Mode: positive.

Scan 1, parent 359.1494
105.0319 | 0.329 C7H5O+
105.0681 | 0.064 C8H9+
124.0500 | 0.059
153.0491 | 0.059
159.0788 | 0.061 C11H11O+
163.0741 | 1.000 C10H11O2+
163.1118 | 0.059 C11H15O+
164.0769 | 0.118
167.0669 | 0.094
215.1270 | 0.066
237.0897 | 0.064 C16H13O2+
241.1426 | 0.061
287.1176 | 0.092
323.1923 | 0.071
327.1960 | 0.066
341.1929 | 0.080
343.1493 | 0.071
359.1461 | 0.068
What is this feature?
Best ion formula, uncertain: C20H23O6+. Eluted at 218 s.

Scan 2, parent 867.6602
115.1100 | 0.118 C7H15O+
117.0885 | 0.084 C6H13O2+
173.1510 | 0.309 C10H21O2+
175.1312 | 0.072 C9H19O3+
185.1329 | 0.115 C14H17+
231.1934 | 0.069 C13H27O3+
255.2281 | 0.138 C16H31O2+
309.2806 | 0.087 C20H37O2+
310.2892 | 0.067
337.1071 | 0.072
386.3094 | 0.067
387.2661 | 0.069
429.2816 | 0.084
708.6604 | 0.092
790.0609 | 0.072
863.6633 | 0.084
865.6298 | 0.097
867.6537 | 1.000 C49H92N2O8P+ precursor
Best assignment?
A weak lead: PE 44:5, C49H88NO8P, [M+NH4]+. Eluted at 538 s.

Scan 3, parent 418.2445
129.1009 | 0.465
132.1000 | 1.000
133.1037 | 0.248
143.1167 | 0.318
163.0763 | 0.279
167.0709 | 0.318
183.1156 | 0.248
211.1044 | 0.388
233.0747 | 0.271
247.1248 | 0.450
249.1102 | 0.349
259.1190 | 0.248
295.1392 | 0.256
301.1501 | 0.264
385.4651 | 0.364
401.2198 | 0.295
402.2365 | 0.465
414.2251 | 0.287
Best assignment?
Best ion formula, uncertain: C20H36NO8+. Another ion of the same compound would help confirm this. Eluted at 162 s.

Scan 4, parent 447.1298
105.0667 | 0.119
115.0522 | 0.119 C9H7+
145.0609 | 0.121
165.0652 | 0.088
183.1012 | 0.099 C10H15O3+
187.0364 | 0.082 C11H7O3+
189.0503 | 0.172
205.0815 | 0.079
210.0572 | 0.107
217.0482 | 0.412 C12H9O4+
249.0749 | 1.000 C13H13O5+
250.0764 | 0.175
271.1546 | 0.082
282.0591 | 0.110
285.0735 | 0.088 C16H13O5+
293.0686 | 0.096
331.1195 | 0.370 C18H19O6+
393.2621 | 0.107
Annotation?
Ion C22H23O10+, likely [M+H]+ of C22H22O10; structure open. A better scan would help confirm this. Eluted at 208 s.

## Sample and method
Source: Homo sapiens
Mass spectrometer: maXis
Material: skin swab
Dataset: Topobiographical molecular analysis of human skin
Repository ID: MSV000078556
